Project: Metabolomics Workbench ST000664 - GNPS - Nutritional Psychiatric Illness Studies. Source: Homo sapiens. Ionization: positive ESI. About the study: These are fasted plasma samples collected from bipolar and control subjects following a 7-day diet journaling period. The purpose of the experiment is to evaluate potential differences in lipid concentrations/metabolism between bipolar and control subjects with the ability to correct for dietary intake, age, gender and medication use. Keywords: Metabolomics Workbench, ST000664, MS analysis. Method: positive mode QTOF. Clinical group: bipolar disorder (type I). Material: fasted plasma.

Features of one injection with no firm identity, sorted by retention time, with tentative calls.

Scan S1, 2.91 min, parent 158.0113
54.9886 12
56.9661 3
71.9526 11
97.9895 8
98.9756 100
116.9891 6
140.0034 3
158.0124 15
Likely inorganic or metal-containing ion.

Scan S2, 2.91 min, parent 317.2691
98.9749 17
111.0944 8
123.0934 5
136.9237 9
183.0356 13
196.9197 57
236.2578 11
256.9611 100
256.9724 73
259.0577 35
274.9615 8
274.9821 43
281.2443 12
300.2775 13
The ion is C18H37O4+. This scan alone may not settle the call. Much of the strong signal is not assigned to this ion.

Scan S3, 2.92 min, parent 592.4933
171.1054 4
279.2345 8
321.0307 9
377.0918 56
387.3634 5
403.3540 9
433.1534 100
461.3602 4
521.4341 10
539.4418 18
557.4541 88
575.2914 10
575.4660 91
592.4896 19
Main product ions: 575.4660 C36H63O5+, 557.4541 C36H61O4+, 521.4341 C36H57O2+, 279.2345 C18H31O2+. Ion C36H66NO5+, likely [M+NH4]+ of C36H62O5; structure open.

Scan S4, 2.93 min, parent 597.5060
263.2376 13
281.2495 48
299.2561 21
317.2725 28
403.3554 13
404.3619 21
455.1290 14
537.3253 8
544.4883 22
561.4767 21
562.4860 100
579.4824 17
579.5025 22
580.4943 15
The ion is C36H69O6+. This ion alone may not settle the call.

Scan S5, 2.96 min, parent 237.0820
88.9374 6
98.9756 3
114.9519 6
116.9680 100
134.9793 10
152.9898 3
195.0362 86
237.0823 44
Probably not a sample metabolite as such: calcium adduct ion, CaC8H21O3S+.

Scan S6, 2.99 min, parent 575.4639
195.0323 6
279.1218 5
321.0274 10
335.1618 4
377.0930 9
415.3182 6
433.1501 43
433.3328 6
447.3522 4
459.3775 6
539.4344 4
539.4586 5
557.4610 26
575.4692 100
Best ion formula, uncertain: C36H63O5+. This scan alone may not settle the call.

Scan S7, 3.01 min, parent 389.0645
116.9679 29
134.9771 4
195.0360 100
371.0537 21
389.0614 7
Possibly a dimer of the ion at 195.0360. Neutral losses: H2O to 371.0537.

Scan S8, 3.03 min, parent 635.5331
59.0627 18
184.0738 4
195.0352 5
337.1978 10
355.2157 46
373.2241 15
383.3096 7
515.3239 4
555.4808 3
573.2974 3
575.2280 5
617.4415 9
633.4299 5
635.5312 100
Best ion formula, uncertain: C38H71N2O5+. This ion alone may not settle the call.

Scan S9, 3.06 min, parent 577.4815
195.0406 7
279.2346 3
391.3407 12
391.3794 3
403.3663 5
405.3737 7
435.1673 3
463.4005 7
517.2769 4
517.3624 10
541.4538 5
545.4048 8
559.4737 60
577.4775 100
Candidate ion formulas, none certain: C31H65N2O7+ (56% of fragment height). Neutral losses: H2O to 559.4737.

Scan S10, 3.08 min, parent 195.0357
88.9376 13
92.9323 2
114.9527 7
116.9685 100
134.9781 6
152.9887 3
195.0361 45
Likely inorganic or metal-containing ion.

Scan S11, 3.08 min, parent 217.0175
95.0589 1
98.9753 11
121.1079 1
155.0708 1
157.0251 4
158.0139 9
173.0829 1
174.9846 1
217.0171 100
Probably not a sample metabolite as such: iron adduct ion, FeC10H11NO+.

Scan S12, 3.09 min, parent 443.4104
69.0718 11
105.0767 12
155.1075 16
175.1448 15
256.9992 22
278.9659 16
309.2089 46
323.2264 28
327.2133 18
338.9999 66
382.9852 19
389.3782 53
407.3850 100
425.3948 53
Fragments: 389.3782 C27H49O+, 155.1075 C9H15O2+. Best ion formula, uncertain: C27H55O4+.

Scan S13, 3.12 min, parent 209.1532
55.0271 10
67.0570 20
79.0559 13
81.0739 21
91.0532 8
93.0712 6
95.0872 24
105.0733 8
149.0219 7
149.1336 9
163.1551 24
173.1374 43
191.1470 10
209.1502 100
Neutral losses: C2H4O2 to 149.1336. Fragments with one fitting formula: 149.1336 C11H17+, 93.0712 C7H9+.

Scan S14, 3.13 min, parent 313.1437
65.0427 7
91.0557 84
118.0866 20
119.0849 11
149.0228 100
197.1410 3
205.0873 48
Fragment formulas: 205.0873 C12H13O3+, 149.0228 C8H5O3+, 119.0849 C9H11+, 91.0557 C7H7+. Likely Benzyl butyl phthalate, CCCCOC(=O)c1ccccc1C(=O)OCc1ccccc1 or a close isomer (C19H20O4, [M+H]+). Likely class: Benzene and substituted derivatives.
Structure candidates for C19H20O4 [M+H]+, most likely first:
- Benzyl butyl phthalate, CCCCOC(=O)c1ccccc1C(=O)OCc1ccccc1: 46%
- not listed: 54%

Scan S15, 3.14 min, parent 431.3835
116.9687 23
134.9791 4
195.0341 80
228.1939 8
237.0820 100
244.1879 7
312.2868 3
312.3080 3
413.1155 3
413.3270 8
Best ion formula, uncertain: C29H51O2+. This scan alone may not settle the call. Much of the strong signal is not assigned to this ion.

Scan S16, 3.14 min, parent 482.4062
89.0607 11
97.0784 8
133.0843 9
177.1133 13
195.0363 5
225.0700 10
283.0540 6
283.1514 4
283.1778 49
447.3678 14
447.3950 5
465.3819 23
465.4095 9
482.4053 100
Fragment formulas: 465.3819 C25H53O7+, 283.1778 C12H27O7+. Ion C25H56NO7+, likely [M+NH4]+ of C25H52O7; structure open. Likely class: Organooxygen compounds.
Structure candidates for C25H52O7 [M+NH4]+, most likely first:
- CCCCCCCCCCCCCOCCOCCOCCOCCOCCOCCO: 22%
- CCCCCCCCCCCC(C)OCCOCCOCCOCCOCCOCCO (in silico): 10%
- not listed: 68%

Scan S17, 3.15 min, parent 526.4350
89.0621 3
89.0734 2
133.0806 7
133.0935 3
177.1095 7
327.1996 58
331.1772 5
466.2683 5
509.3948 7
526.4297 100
Ion C27H60NO8+, likely [M+NH4]+ of C27H56O8; structure open. This scan alone may not settle the call.
Structure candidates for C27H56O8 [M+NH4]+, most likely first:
- CCCCCCCCCCCCCOCCOCCOCCOCCOCCOCCOCCO: 7%
- CCCCCCCCCCCC(C)OCCOCCOCCOCCOCCOCCOCCO (in silico): 5%
- not listed: 88%

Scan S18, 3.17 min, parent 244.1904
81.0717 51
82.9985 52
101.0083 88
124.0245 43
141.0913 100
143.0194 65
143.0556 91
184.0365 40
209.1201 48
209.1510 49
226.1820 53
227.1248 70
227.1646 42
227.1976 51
Neutral losses: NH3 to 227.1646, H2O to 226.1820.

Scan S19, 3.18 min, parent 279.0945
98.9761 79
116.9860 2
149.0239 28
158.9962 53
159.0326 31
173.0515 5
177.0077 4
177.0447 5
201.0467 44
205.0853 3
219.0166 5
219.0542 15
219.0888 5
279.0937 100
The ion is C18H16OP+. Much of the strong signal is not assigned to this ion.

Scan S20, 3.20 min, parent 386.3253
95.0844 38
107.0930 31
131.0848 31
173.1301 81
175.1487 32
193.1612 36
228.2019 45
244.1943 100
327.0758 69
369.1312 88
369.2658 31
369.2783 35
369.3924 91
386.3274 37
Best ion formula, uncertain: C22H44NO4+. This ion alone may not settle the call. Much of the strong signal is not assigned to this ion.

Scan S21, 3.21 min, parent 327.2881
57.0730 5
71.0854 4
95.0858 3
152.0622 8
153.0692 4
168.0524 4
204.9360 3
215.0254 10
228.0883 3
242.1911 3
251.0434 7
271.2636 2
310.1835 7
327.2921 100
Best ion formula, uncertain: C20H39O3+. This ion alone may not settle the call.

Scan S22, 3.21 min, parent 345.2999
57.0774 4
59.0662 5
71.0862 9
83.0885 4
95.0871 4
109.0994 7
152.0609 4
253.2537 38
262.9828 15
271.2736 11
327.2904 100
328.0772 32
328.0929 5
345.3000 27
Ion C20H41O4+, likely [M+H]+ of C20H40O4; structure open. Likely class: Glycerolipids. This scan alone may not settle the call.

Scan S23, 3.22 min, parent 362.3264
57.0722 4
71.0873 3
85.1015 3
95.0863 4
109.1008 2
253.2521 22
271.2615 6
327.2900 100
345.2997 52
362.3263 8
Probably MG 17:0, C20H40O4, as [M+NH4]+.

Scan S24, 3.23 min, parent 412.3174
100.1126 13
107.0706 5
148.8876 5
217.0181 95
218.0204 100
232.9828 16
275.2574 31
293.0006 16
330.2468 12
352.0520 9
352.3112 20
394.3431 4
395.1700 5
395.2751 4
Fragments with one fitting formula: 107.0706 C4H11O3+, 100.1126 C6H14N+.

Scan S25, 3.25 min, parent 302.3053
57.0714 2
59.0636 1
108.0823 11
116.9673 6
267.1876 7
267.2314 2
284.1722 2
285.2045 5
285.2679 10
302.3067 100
Best ion formula, uncertain: C18H40NO2+.

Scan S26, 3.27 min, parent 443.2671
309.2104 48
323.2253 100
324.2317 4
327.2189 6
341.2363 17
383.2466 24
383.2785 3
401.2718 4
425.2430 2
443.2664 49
Candidate ion formulas, none certain: C29H35N2O2+ (83% of fragment height). Neutral losses: C2H4O2 to 383.2466.

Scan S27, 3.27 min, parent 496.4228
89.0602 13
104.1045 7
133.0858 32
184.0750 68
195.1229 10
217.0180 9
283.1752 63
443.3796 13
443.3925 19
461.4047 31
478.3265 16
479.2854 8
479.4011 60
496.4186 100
Neutral losses: NH3 to 479.4011. Fragments with one fitting formula: 89.0602 C4H9O2+. Often a marker: 89.0602 (polyethylene glycol unit); isomers are possible.

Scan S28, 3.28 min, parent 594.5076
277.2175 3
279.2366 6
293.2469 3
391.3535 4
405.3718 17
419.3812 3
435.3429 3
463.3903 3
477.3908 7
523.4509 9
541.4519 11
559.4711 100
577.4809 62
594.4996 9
Assigned ions: 577.4809 C36H65O5+, 559.4711 C36H63O4+, 523.4509 C36H59O2+, 405.3718 C27H49O2+. Ion C36H68NO5+, likely [M+NH4]+ of C36H64O5; structure open.

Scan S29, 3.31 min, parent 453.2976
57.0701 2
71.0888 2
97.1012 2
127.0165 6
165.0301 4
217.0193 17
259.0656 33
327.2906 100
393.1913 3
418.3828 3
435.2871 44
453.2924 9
Peaks explained: 435.2871 C22H44O6P+, 327.2906 C20H39O3+, 165.0301 C5H10O4P+, 127.0165 C2H8O4P+. Ion C22H46O7P+, likely [M+H]+ of C22H45O7P; structure open.
Structure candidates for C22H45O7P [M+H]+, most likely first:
- CCCCCCCCCCCCCCCCC(=O)OCC(O)COP(=O)(OC)OC (in silico): 16%
- not listed: 84%
